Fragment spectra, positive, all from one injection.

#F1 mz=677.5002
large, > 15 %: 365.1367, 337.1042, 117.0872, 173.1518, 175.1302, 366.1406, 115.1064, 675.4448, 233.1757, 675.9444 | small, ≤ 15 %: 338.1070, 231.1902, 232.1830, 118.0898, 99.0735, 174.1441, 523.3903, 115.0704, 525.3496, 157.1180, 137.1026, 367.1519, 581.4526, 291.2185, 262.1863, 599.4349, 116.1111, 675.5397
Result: Ion formula probably C37H70N2NaO7+. A better scan would help confirm this. tR 6.6 min.

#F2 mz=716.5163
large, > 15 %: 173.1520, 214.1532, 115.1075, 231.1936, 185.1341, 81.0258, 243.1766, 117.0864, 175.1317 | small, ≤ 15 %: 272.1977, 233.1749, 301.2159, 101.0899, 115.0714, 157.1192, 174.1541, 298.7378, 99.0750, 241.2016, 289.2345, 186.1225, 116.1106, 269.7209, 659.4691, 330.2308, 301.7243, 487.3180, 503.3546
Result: Ion formula probably C35H74NO13+. This spectrum alone may not be enough to confirm it. Estimated probability 0.68. tR 6.9 min.
Chance of each structure for C35H70O13 [M+NH4]+: 31% CCCCCCCCCCCCCOCCOCCOCCOCCOCCOCCOCCOCCOCCOCCOCC(=O)O | 69% not listed
Peak formulas, by exact mass: m/z 301.2159 C20H29O2+ | m/z 289.2345 C16H33O4+ | m/z 272.1977 C18H26NO+ | m/z 233.1749 C12H25O4+ | m/z 231.1936 C13H27O3+ | m/z 175.1317 C9H19O3+ | m/z 173.1520 C10H21O2+

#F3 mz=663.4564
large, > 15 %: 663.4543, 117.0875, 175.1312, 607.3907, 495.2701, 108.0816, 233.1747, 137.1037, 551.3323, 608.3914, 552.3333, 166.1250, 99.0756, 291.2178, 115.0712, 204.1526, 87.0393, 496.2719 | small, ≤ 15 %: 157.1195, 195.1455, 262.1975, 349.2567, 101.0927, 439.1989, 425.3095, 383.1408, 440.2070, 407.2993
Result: Composition C42H64O4P+; not identified further. A better scan would help confirm this. tR 6.3 min.

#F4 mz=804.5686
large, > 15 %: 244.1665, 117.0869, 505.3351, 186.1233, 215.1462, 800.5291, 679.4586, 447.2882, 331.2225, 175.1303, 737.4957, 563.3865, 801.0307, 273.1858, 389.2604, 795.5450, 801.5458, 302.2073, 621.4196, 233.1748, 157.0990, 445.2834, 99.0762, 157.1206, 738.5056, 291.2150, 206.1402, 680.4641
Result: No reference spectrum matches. Formula: undetermined. tR 6.4 min.

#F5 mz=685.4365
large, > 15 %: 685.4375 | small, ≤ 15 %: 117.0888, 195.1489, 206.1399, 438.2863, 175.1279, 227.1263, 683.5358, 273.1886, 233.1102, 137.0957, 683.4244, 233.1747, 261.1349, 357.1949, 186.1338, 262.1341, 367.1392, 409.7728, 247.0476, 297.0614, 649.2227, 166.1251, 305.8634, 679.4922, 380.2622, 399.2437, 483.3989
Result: Composition C42H63NaO4P+; not identified further. Another ion of the same compound would help confirm this. tR 6.3 min.

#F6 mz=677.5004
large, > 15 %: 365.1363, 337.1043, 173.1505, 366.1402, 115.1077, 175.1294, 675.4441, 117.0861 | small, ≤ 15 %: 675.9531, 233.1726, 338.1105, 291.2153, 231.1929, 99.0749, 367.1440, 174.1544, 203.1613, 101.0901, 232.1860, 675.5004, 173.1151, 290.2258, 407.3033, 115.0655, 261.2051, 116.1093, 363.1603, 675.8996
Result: Ion formula probably C37H70N2NaO7+. A better scan would help confirm this. tR 6.6 min.

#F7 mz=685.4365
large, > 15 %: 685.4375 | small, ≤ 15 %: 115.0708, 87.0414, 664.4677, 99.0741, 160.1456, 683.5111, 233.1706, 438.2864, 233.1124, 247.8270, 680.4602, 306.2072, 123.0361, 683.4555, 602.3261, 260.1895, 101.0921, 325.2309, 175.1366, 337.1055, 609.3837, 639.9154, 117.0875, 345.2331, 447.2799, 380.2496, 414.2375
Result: Composition C42H63NaO4P+; not identified further. Another ion of the same compound would help confirm this. tR 6.3 min.

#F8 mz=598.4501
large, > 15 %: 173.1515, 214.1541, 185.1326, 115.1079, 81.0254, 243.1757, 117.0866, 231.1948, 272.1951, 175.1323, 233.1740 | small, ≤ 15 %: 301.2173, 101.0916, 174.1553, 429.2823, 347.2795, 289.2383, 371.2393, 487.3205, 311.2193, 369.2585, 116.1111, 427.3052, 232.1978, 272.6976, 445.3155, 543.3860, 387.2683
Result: Ion C30H64NO10+, likely [M+NH4]+ of C30H60O10; structure open. Estimated probability 0.75. tR 6.3 min.
Peak formulas, by exact mass: m/z 347.2795 C19H39O5+ | m/z 311.2193 C18H31O4+ | m/z 301.2173 C20H29O2+ | m/z 243.1757 C17H23O+ | m/z 233.1740 C12H25O4+ | m/z 231.1948 C13H27O3+ | m/z 185.1326 C14H17+ | m/z 175.1323 C9H19O3+ | m/z 173.1515 C10H21O2+

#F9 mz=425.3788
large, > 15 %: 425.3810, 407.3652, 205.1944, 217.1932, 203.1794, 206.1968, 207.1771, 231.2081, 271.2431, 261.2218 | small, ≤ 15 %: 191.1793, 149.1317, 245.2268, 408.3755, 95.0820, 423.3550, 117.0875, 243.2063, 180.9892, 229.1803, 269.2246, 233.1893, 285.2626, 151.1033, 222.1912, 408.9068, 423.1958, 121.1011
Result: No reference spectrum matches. Formula candidates: C30H49O+, score 0.90. If C30H49O+: assigned ions: 407.3652 C30H47+, 271.2431 C20H31+, 269.2246 C20H29+, 261.2218 C18H29O+, 245.2268 C18H29+, 233.1893 C16H25O+, 231.2081 C17H27+, 217.1932 C16H25+, 205.1944 C15H25+, 203.1794 C15H23+, 191.1793 C14H23+, 149.1317 C11H17+, 121.1011 C9H13+. Mass differences fit H2O to 407.3652. tR 6.5 min.

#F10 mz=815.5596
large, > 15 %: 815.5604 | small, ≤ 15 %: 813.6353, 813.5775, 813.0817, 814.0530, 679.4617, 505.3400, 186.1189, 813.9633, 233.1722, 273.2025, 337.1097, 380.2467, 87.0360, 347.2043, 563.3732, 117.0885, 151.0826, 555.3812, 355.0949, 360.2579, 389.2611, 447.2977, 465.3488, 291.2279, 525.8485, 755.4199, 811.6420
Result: Ion formula probably C46H81NaO8P+. Another ion of the same compound would help confirm this. tR 6.4 min.

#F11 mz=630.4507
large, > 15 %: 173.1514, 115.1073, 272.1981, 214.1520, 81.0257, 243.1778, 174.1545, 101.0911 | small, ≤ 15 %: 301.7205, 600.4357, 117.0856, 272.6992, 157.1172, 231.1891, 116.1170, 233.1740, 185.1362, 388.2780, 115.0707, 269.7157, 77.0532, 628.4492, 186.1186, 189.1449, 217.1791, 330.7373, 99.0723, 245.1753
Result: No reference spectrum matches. Formula: undetermined. Mass differences fit CH2O to 600.4357. By mass alone: 116.1170 C5H14N3+. tR 6.3 min.

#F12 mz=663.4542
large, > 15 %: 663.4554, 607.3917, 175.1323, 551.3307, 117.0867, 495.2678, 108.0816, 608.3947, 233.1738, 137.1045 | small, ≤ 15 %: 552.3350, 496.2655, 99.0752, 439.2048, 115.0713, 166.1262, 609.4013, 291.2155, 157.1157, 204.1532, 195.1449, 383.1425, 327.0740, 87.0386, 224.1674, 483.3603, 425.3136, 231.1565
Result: Composition C42H64O4P+; not identified further. A better scan would help confirm this. tR 6.3 min.

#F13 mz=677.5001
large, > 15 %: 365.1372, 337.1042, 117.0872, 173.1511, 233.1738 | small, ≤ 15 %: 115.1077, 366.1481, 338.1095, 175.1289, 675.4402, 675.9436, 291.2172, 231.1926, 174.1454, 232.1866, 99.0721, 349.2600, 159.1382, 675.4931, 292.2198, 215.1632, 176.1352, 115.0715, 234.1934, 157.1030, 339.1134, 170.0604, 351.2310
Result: Ion formula probably C37H70N2NaO7+. A better scan would help confirm this. tR 6.6 min.

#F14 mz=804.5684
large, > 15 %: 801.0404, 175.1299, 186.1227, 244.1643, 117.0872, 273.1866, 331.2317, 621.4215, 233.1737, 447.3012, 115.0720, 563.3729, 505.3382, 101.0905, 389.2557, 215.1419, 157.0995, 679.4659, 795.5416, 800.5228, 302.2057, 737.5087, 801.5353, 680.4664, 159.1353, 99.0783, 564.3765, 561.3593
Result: Ion formula probably C45H79N3O7P+. Another ion of the same compound would help confirm this. Estimated probability 0.53. tR 6.4 min.
Peak formulas, by exact mass: m/z 679.4659 C39H68O7P+ (C6H11N3 lost) | m/z 621.4215 C36H62O6P+ (C9H17N3O lost) | m/z 561.3593 C28H54N2O7P+ | m/z 302.2057 C14H28N3O4+ | m/z 273.1866 C18H25O2+ | m/z 244.1643 C11H22N3O3+ | m/z 233.1737 C12H25O4+ | m/z 215.1419 C15H19O+ | m/z 186.1227 C8H16N3O2+ | m/z 157.0995 C12H13+

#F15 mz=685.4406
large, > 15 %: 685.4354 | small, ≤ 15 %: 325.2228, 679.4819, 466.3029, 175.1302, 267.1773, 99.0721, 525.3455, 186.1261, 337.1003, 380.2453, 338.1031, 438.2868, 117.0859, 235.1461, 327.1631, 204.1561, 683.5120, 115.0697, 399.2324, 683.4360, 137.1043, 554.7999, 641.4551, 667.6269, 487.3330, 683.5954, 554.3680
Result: Ion formula probably C42H63NaO4P+. Another ion of the same compound would help confirm this. tR 6.3 min.

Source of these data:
Source: Homo sapiens
Instrument: maXis
Sample metadata: material: skin; clinical group: healthy
Data set: DrugMetabolism
Tags: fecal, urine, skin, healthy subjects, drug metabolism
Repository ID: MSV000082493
